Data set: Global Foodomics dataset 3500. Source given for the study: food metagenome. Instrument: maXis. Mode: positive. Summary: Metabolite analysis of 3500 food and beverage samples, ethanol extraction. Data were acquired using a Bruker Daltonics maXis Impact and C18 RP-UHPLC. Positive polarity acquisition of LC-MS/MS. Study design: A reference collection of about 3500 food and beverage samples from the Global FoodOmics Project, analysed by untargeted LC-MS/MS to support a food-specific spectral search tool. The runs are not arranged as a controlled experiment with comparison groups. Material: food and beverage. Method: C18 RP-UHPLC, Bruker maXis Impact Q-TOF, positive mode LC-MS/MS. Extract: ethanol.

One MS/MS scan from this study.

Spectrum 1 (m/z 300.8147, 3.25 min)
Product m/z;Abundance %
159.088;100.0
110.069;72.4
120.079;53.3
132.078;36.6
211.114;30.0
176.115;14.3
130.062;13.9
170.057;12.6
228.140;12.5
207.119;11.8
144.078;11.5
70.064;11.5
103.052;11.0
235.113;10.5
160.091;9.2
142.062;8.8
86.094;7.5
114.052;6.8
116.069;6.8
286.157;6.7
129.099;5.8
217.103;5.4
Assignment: Low-mass fragments fit 70.064 C4H8N+. No formula scored well. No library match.
